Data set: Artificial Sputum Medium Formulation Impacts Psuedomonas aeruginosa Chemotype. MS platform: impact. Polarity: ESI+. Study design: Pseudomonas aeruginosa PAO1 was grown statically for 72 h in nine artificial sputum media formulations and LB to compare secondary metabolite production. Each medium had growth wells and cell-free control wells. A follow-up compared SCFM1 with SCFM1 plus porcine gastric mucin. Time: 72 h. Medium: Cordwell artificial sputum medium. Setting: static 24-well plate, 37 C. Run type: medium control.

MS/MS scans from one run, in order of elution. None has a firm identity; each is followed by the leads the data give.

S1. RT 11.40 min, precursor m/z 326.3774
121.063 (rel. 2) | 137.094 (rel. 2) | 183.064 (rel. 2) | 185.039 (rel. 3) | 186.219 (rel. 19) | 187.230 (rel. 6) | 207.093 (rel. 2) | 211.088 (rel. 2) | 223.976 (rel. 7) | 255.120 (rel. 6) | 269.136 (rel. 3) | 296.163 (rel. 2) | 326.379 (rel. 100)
Ion formula C22H48N+; adduct and structure open. This scan alone may not settle the call.

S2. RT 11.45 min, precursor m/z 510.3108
80.050 (rel. 6) (C5H6N+) | 83.085 (rel. 4) (C6H11+) | 97.104 (rel. 6) | 117.057 (rel. 5) | 124.038 (rel. 5) (C6H6NO2+) | 132.080 (rel. 63) (C9H10N+) | 133.085 (rel. 9) | 136.038 (rel. 15) (C7H6NO2+) | 209.075 (rel. 6) | 211.090 (rel. 4) | 235.128 (rel. 4) | 237.153 (rel. 4) | 239.130 (rel. 4) | 248.166 (rel. 39) | 256.140 (rel. 4) | 291.185 (rel. 4) (C20H23N2+) | 311.140 (rel. 4) | 317.204 (rel. 4) | 337.204 (rel. 4) | 340.113 (rel. 4) | 378.273 (rel. 4) | 510.310 (rel. 100) (precursor)
Tentatively Cyasorb, CCCCCCCCOc1ccc(-c2nc(-c3ccc(C)cc3C)nc(-c3ccc(C)cc3C)n2)c(O)c1 (C33H39N3O2, [M+H]+). (p = 0.69).
Chance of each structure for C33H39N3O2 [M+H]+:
Cyasorb, CCCCCCCCOc1ccc(-c2nc(-c3ccc(C)cc3C)nc(-c3ccc(C)cc3C)n2)c(O)c1, p=69%
CCCCCCCCOc1ccc(-c2nc(-c3cccc(C)c3C)nc(-c3cccc(C)c3C)n2)c(O)c1, p=5%
CCCCCCCCOc1ccc(-c2nc(-c3c(C)cccc3C)nc(-c3c(C)cccc3C)n2)c(O)c1, p=4%
CCCCCCCCOc1ccc(-c2nc(-c3cc(C)cc(C)c3)nc(-c3cc(C)cc(C)c3)n2)c(O)c1, p=4%
something else, p=18%

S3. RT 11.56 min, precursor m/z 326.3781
71.086 (rel. 4) (C5H11+) | 85.101 (rel. 4) (C6H13+) | 121.064 (rel. 4) | 157.102 (rel. 3) | 173.088 (rel. 3) | 186.220 (rel. 26) (C12H28N+ loss of C10H20) | 326.377 (rel. 100) (precursor)
Tentatively Didecyl-dimethylammonium, CCCCCCCCCC[N+](C)(C)CCCCCCCCCC or a related isomer (C22H48N, [M]+). (p = 0.55).
Chance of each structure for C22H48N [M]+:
Didecyl-dimethylammonium, CCCCCCCCCC[N+](C)(C)CCCCCCCCCC, p=55%
something else, p=45%

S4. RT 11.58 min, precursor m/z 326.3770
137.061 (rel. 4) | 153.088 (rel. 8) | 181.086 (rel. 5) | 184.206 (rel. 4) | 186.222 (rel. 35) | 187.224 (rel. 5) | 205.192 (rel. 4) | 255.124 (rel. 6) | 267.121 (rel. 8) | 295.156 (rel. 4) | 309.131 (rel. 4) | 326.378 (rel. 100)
Tentatively Didecyl-dimethylammonium, CCCCCCCCCC[N+](C)(C)CCCCCCCCCC or a related isomer (C22H48N, [M]+).

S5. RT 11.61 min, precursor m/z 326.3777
183.064 (rel. 6) | 186.222 (rel. 23) (C12H28N+ loss of C10H20) | 195.068 (rel. 3) | 200.122 (rel. 4) | 326.377 (rel. 100) (precursor)
Tentatively Didecyl-dimethylammonium, CCCCCCCCCC[N+](C)(C)CCCCCCCCCC or a related isomer (C22H48N, [M]+). Class: Organonitrogen compounds. (p = 0.68).
Chance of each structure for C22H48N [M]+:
Didecyl-dimethylammonium, CCCCCCCCCC[N+](C)(C)CCCCCCCCCC, p=68%
something else, p=32%

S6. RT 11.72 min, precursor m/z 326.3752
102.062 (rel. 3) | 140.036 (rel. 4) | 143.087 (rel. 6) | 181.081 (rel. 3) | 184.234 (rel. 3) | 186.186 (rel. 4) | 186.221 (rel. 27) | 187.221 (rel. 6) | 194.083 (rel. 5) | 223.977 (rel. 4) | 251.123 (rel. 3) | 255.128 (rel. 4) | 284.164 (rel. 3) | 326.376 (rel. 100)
Ion formula C22H48N+; adduct and structure open. This scan alone may not settle the call.

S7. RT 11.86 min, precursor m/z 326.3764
94.067 (rel. 5) | 123.044 (rel. 4) | 135.101 (rel. 2) | 157.081 (rel. 3) | 177.090 (rel. 2) | 183.063 (rel. 4) | 186.221 (rel. 25) (C12H28N+ loss of C10H20) | 197.078 (rel. 4) | 326.378 (rel. 100) (precursor)
Tentatively Didecyl-dimethylammonium, CCCCCCCCCC[N+](C)(C)CCCCCCCCCC or a related isomer (C22H48N, [M]+). (p = 0.62).
Chance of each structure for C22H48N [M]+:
Didecyl-dimethylammonium, CCCCCCCCCC[N+](C)(C)CCCCCCCCCC, p=62%
something else, p=38%

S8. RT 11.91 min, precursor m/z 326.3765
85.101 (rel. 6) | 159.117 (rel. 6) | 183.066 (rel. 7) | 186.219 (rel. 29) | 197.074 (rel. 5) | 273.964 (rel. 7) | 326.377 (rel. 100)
Tentative composition C22H48N+.
